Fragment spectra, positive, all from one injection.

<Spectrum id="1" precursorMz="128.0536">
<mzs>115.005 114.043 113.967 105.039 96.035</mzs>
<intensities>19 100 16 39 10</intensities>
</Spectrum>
Tentative composition C6H10NS+. This scan alone may not settle the call. Some main peaks are unassigned, so the spectrum may be mixed. Eluted at 54 s.

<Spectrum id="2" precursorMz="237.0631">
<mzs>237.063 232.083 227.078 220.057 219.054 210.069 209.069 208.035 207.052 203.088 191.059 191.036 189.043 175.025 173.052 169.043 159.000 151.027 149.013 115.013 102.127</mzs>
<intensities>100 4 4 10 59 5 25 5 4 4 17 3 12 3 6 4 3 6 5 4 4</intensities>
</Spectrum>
Reads as metal adduct ion. Estimated probability 0.87. Eluted at 54 s.

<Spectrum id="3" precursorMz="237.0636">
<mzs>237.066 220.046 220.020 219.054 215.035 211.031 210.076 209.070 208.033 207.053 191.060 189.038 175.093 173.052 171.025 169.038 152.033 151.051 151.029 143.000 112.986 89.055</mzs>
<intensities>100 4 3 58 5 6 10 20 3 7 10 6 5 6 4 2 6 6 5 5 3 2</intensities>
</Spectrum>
Ion C14H9N2O2+, likely [M+H]+ of C14H8N2O2; structure open. This scan alone may not settle the call. Estimated probability 0.80. Eluted at 55 s.
Annotated peaks: 191.060 = C13H7N2+ (loss of CH2O2) | 207.053 = C13H7N2O+ (loss of CH2O) | 209.070 = C13H9N2O+ (loss of CO) | 237.066 = precursor
Ranked candidates for C14H8N2O2 [M+H]+: O=c1[nH]c2cc3c4c(cccc4c2[nH]c1=O)C=C3, p=0.20 | O=c1ccc2nc(O)cc3c4ccccc4n1c23, p=0.08 | O=c1cccc(C#CC#Cc2cccc(=O)[nH]2)[nH]1, p=0.06 | other, p=0.66

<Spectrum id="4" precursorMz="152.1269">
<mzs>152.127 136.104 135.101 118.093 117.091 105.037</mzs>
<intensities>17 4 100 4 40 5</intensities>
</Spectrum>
Ion C6H18NO3+, likely [M+NH4]+ of C6H14O3; structure open. Class: Organooxygen compounds. Estimated probability 0.81. Eluted at 52 s.
Annotated peaks: 117.091 = C6H13O2+ (loss of H2O + NH3) | 135.101 = C6H15O3+ (loss of NH3) | 152.127 = precursor
Ranked candidates for C6H14O3 [M+NH4]+: 1,1'-oxydi-2-propanol, CC(O)COCC(C)O, p=0.17 | poly(propylene glycol) macromolecule, CC(O)COC(C)CO, p=0.12 | 3-(3-hydroxypropoxy)propan-1-ol, OCCCOCCCO, p=0.07 | other, p=0.64

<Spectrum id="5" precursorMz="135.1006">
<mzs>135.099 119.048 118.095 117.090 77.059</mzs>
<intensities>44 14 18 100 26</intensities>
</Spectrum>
Tentative composition C6H15O3+. Class: Organooxygen compounds. Estimated probability 0.68. Eluted at 52 s.
Annotated peaks: 77.059 = C3H9O2+ (loss of C3H6O) | 117.090 = C6H13O2+ (loss of H2O)

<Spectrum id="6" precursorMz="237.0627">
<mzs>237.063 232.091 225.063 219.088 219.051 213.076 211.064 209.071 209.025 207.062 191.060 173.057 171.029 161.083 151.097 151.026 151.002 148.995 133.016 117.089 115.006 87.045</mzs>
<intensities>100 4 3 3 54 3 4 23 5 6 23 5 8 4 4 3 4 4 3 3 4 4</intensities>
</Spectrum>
Reads as metal adduct ion. Estimated probability 0.87. Eluted at 53 s.

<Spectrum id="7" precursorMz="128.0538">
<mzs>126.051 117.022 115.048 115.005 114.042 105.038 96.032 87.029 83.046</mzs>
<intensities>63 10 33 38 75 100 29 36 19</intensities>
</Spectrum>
Ion formula C6H10NS+; adduct and structure open. This scan alone may not settle the call. Some main peaks are unassigned, so the spectrum may be mixed. Eluted at 55 s.

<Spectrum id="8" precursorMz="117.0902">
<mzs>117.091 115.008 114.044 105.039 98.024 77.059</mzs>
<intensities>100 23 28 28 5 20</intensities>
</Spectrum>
Tentative composition C6H13O2+. Eluted at 54 s.

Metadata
Species: Homo sapiens
Mass spectrometer: maXis
Study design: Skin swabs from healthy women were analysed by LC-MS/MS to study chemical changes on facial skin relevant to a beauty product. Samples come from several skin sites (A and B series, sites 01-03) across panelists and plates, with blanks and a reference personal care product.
Method: C18 reverse phase, ESI positive, maXis
Extract: ethanol-water 1:1
Clinical group: healthy
Material: facial skin swab
Dataset: Shiseido skin samples
Tags: skin, beauty products
MassIVE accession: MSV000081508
